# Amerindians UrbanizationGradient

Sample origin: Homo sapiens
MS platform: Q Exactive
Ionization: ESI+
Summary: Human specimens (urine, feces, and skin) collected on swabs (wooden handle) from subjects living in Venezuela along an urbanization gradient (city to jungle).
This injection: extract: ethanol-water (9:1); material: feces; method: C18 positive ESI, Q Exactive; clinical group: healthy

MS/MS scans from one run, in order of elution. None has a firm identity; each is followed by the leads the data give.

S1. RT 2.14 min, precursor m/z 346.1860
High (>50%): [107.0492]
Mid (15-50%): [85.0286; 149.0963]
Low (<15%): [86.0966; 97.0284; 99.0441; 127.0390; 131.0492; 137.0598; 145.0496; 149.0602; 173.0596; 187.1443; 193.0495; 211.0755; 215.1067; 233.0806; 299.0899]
Tentatively Rhododendrin, CC(CCc1ccc(O)cc1)OC1OC(CO)C(O)C(O)C1O or a related isomer (C16H24O7, [M+NH4]+). Class: Fatty Acyls. Confidence 0.68.
Structure candidates for C16H24O7 [M+NH4]+, most likely first: Rhododendrin, CC(CCc1ccc(O)cc1)OC1OC(CO)C(O)C(O)C1O (68%) | CC(O)CCc1ccc(OC2OC(CO)C(O)C(O)C2O)cc1 (6%) | other (26%)

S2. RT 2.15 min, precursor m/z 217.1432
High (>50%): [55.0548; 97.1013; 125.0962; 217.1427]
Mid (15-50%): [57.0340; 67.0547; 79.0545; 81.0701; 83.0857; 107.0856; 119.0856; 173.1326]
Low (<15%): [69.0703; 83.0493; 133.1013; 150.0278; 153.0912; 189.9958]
A weak lead: MG 8:0;O, C11H22O5, [M+H-H2O]+. Confidence 0.64.

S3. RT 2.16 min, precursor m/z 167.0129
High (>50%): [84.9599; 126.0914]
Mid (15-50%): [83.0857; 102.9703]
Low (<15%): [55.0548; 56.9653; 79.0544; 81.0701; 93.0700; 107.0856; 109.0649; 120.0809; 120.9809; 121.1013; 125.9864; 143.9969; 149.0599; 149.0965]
Likely calcium adduct ion: CaC5H7N2O2+. This scan alone may not settle the call. Confidence 0.87.

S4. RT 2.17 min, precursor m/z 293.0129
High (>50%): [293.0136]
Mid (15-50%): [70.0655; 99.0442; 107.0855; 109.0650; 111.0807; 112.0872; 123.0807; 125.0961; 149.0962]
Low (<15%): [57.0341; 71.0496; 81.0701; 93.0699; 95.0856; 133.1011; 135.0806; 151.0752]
Ion formula C9H10N4NaO2S2+; adduct and structure open. Another ion of the same compound would help confirm this.

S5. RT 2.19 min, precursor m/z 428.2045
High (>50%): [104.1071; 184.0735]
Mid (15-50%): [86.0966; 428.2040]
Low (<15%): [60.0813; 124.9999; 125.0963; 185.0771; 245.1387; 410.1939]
Likely the lipid LPC 9:1;O2 (C17H34NO9P, [M+H]+). Confidence 0.78.

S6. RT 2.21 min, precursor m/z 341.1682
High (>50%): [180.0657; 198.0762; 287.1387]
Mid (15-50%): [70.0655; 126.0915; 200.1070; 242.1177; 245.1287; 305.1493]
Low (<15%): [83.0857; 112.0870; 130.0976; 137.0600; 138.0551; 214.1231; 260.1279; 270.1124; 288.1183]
C16H25N2O6+; most likely C16H24N2O6 as [M+H]+. No structure assigned. Confidence 0.75.

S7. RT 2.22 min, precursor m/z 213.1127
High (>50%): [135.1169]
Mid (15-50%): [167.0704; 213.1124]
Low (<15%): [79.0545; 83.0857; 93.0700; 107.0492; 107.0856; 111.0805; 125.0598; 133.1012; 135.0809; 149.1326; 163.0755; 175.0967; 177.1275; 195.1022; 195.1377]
C11H17O4+; most likely C11H16O4 as [M+H]+. No structure assigned. Confidence 0.88.
Structure candidates for C11H16O4 [M+H]+, most likely first: 4-(3-hydroxypropyl)-2,6-dimethoxyphenol, COc1cc(CCCO)cc(OC)c1O (15%) | other (85%)

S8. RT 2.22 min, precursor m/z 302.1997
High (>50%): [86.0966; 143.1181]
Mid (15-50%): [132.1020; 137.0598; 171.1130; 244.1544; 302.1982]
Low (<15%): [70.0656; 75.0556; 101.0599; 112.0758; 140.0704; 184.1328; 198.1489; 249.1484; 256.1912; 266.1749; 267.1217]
Ranked ion formulas (unconfirmed): C14H29N3O2P+, score 0.64. The first would be C14H28N3O2P as [M+H]+. Fragments with one fitting formula: 143.1181 C7H15N2O+, 86.0966 C5H12N+, 75.0556 C2H7N2O+.

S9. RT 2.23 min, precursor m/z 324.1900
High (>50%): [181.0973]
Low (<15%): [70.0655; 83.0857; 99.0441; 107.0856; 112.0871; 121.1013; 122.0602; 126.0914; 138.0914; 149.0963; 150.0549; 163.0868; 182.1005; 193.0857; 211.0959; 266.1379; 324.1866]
C14H27N3NaO4+; most likely C14H27N3O4 as [M+Na]+. No structure assigned. Another ion of the same compound would help confirm this. Confidence 0.79.

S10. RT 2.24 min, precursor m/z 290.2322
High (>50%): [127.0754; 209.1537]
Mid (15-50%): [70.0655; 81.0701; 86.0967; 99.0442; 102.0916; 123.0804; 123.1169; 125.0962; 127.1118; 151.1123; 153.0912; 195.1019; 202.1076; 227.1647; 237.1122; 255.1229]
Tentative composition C15H32NO4+. Confidence 0.74.

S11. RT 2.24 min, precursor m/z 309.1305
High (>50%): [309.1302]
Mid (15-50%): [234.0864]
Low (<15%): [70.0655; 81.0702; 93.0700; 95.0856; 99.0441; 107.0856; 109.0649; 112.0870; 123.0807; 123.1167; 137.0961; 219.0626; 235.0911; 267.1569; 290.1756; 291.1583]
Ranked ion formulas (unconfirmed): C12H17N6O4+, score 0.24. Fragments with one fitting formula: 123.1167 C9H15+, 123.0807 C8H11O+, 112.0870 C5H10N3+, 107.0856 C8H11+, 95.0856 C7H11+, 81.0702 C6H9+, 70.0655 C4H8N+.

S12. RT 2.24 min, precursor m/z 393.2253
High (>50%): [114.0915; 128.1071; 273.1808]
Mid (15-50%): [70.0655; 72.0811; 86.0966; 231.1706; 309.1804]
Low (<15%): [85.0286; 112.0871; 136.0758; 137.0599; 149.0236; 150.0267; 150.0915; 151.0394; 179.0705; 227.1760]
C17H33N2O8+; most likely C17H32N2O8 as [M+H]+. No structure assigned. Class: Carboxylic acids and derivatives. Confidence 0.84.

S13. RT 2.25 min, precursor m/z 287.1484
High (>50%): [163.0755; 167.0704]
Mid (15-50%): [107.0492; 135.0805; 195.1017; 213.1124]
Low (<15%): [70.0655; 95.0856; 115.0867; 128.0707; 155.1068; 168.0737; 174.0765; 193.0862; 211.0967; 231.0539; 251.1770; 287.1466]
Tentatively COc1cc(CCCO)cc(OC)c1OC(CO)CO (C14H22O6, [M+H]+). Class: Benzene and substituted derivatives. Confidence 0.66.
Structure candidates for C14H22O6 [M+H]+, most likely first: COc1cc(CCCO)cc(OC)c1OC(CO)CO (66%) | other (34%)

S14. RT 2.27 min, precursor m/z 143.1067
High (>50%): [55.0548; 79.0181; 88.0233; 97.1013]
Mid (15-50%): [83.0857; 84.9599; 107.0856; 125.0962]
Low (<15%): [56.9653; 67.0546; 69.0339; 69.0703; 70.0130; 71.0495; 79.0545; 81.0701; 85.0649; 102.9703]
Ion formula C8H15O2+; adduct and structure open. May be an in-source fragment. Confidence 1.00.

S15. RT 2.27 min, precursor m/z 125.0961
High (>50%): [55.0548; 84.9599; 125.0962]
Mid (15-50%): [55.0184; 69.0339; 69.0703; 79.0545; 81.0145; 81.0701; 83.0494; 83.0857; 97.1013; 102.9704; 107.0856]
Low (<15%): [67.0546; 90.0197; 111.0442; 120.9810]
Ion formula C8H13O+; adduct and structure open. May be an in-source fragment. Confidence 1.00.
